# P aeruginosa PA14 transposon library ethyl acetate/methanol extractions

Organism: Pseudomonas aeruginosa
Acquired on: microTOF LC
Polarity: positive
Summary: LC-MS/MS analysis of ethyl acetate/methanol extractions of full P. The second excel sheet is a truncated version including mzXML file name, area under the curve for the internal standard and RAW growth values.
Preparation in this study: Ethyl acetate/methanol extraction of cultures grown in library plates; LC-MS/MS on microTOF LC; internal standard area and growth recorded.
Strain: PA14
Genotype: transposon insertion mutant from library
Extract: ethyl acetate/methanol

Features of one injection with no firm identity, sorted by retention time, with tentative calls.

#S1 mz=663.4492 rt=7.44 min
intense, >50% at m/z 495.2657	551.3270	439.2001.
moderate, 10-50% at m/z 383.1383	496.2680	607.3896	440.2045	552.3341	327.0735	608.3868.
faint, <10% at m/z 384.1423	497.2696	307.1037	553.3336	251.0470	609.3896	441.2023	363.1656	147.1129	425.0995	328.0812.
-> [M+H]+ of C42H63O4P, probably Tris(2,4-di-tert-butylphenyl)phosphate, CC(C)(C)c1ccc(OP(=O)(Oc2ccc(C(C)(C)C)cc2C(C)(C)C)Oc2ccc(C(C)(C)C)cc2C(C)(C)C)c(C(C)(C)C)c1. Class: Organic phosphoric acids and derivatives. Estimated probability 0.84.
Chance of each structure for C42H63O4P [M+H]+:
  Tris(2,4-di-tert-butylphenyl)phosphate, CC(C)(C)c1ccc(OP(=O)(Oc2ccc(C(C)(C)C)cc2C(C)(C)C)Oc2ccc(C(C)(C)C)cc2C(C)(C)C)c(C(C)(C)C)c1: 0.84
  something else: 0.16
Peak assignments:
  383.1383 C22H24O4P+
  439.2001 C26H32O4P+
  495.2657 C30H40O4P+
  551.3270 C34H48O4P+
  607.3896 C38H56O4P+ (loss of C4H8)

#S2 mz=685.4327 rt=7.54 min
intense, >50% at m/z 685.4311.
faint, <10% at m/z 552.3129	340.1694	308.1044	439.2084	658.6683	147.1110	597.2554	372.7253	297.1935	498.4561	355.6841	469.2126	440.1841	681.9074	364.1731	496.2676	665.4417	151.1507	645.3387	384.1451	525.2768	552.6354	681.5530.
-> Best ion formula, uncertain: C42H63NaO4P+. Another ion of the same compound would help confirm this.

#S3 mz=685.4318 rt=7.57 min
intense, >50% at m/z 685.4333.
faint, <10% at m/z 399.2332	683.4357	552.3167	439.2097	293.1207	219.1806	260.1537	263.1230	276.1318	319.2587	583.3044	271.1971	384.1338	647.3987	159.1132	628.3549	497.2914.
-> Best ion formula, uncertain: C42H63NaO4P+. Another ion of the same compound would help confirm this.

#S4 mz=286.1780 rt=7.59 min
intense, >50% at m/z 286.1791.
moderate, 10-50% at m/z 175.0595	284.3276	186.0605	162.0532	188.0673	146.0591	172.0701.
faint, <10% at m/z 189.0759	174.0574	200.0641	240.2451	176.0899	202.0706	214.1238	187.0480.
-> Best ion formula, uncertain: C18H24NO2+. A better scan would help confirm this.

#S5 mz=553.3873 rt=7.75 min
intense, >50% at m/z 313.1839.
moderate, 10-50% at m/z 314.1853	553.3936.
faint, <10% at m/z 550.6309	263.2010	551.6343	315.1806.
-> Likely formula C30H58O5S ([M+Na]+, ion C30H58NaO5S+). Estimated probability 0.71.
Chance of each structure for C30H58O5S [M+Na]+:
  Didodecyl 3,3'-sulphinylbispropionate, CCCCCCCCCCCCOC(=O)CC[S+]([O-])CCC(=O)OCCCCCCCCCCCC: 0.37
  something else: 0.63

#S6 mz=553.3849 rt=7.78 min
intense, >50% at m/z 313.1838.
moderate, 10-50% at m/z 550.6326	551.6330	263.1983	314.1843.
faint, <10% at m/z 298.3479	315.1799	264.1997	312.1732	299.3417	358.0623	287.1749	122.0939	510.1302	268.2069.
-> Best ion formula, uncertain: C30H58NaO5S+. Estimated probability 0.71.
Chance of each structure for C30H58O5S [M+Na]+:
  Didodecyl 3,3'-sulphinylbispropionate, CCCCCCCCCCCCOC(=O)CC[S+]([O-])CCC(=O)OCCCCCCCCCCCC: 0.37
  something else: 0.63

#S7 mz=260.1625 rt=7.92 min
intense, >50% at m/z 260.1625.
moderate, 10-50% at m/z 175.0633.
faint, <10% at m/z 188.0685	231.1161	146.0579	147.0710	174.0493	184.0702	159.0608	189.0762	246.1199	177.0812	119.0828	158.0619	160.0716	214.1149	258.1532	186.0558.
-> Best ion formula, uncertain: C16H22NO2+.

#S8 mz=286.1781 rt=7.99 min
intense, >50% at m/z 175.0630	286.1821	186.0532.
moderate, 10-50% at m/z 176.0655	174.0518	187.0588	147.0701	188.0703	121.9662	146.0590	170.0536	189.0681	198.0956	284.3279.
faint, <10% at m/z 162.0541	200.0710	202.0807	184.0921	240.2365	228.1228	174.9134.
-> Best ion formula, uncertain: C18H24NO2+. A better scan would help confirm this. Estimated probability 0.79.
Chance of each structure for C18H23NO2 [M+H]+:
  1-hydroxy-2-(non-1-en-1-yl)quinolin-4-one, CCCCCCCC=Cc1cc(=O)c2ccccc2n1O: 0.22
  1-hydroxy-2-[(E)-non-2-enyl]quinolin-4-one, CCCCCCC=CCc1cc(=O)c2ccccc2n1O: 0.05
  something else: 0.73
Peak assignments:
  146.0590 C9H8NO+
  162.0541 C9H8NO2+
  186.0532 C11H8NO2+
  188.0703 C11H10NO2+ (loss of C7H14)
  200.0710 C12H10NO2+ (loss of C6H14)
  286.1821 C18H24NO2+ precursor

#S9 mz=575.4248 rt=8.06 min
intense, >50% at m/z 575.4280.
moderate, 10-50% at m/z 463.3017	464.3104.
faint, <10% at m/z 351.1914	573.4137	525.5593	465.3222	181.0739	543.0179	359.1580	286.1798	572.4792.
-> Best ion formula, uncertain: C33H60NaO6+. A better scan would help confirm this. Estimated probability 0.66.
Chance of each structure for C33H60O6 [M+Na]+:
  tris(2-ethylhexyl) cyclohexane-1,2,4-tricarboxylate, CCCCC(CC)COC(=O)C1CCC(C(=O)OCC(CC)CCCC)C(C(=O)OCC(CC)CCCC)C1: 0.19
  tris(2-ethylhexyl) cyclohexane-1,3,5-tricarboxylate, CCCCC(CC)COC(=O)C1CC(C(=O)OCC(CC)CCCC)CC(C(=O)OCC(CC)CCCC)C1: 0.06
  something else: 0.75
Peak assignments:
  463.3017 C25H44NaO6+
  575.4280 C33H60NaO6+ precursor

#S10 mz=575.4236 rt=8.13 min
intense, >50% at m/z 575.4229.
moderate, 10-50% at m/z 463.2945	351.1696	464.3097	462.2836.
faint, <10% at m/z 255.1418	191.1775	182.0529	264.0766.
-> [M+H]+ of C37H54N2O3; best candidate, uncertain: CC=C(CC)Oc1c(OCCCCCCCC)c(=O)n(CCCCCCCC)c2cc(NCc3ccccc3)ccc12. Estimated probability 0.57.
Chance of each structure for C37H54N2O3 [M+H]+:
  CC=C(CC)Oc1c(OCCCCCCCC)c(=O)n(CCCCCCCC)c2cc(NCc3ccccc3)ccc12: 0.57
  something else: 0.43
Peak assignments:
  351.1696 C21H23N2O3+
  463.2945 C29H39N2O3+
  575.4229 C37H55N2O3+ precursor

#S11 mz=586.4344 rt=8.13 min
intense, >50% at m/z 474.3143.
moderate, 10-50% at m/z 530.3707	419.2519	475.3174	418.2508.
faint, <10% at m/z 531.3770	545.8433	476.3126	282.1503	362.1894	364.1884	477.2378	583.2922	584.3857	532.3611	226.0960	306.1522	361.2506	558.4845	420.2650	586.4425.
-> Best ion formula, uncertain: C36H61NO3P+. A better scan would help confirm this. Estimated probability 0.59.
Peak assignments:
  362.1894 C20H29NO3P+
  418.2508 C24H37NO3P+
  420.2650 C24H39NO3P+
  474.3143 C28H45NO3P+
  530.3707 C32H53NO3P+ (loss of C4H8)
  586.4425 C36H61NO3P+ precursor

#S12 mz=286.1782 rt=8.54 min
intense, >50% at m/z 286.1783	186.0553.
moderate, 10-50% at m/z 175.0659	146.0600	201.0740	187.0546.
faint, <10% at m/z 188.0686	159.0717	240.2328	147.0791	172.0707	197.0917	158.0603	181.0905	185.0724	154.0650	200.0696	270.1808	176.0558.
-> Likely formula C18H23NO2 ([M+H]+, ion C18H24NO2+). A better scan would help confirm this. Estimated probability 0.80.
Chance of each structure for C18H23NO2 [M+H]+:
  1-hydroxy-2-(non-1-en-1-yl)quinolin-4-one, CCCCCCCC=Cc1cc(=O)c2ccccc2n1O: 0.30
  CCCCCCCC=Cc1[nH]c2ccccc2c(=O)c1O (in silico): 0.06
  something else: 0.64
Peak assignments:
  146.0600 C9H8NO+
  147.0791 C10H11O+
  154.0650 C11H8N+
  158.0603 C10H8NO+
  186.0553 C11H8NO2+
  188.0686 C11H10NO2+ (loss of C7H14)
  200.0696 C12H10NO2+ (loss of C6H14)
  286.1783 C18H24NO2+ precursor

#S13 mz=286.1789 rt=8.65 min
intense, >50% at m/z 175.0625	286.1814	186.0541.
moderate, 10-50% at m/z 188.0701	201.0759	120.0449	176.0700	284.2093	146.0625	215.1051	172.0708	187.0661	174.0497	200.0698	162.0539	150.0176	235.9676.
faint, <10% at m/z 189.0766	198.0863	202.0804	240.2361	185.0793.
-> Best ion formula, uncertain: C18H24NO2+. Estimated probability 0.51.
Chance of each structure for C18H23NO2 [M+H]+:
  1-hydroxy-2-(non-1-en-1-yl)quinolin-4-one, CCCCCCCC=Cc1cc(=O)c2ccccc2n1O: 0.34
  something else: 0.66
Peak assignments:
  120.0449 C7H6NO+
  162.0539 C9H8NO2+
  176.0700 C10H10NO2+
  186.0541 C11H8NO2+
  188.0701 C11H10NO2+ (loss of C7H14)
  200.0698 C12H10NO2+ (loss of C6H14)
  215.1051 C14H15O2+ (loss of C4H9N)
  286.1814 C18H24NO2+ precursor
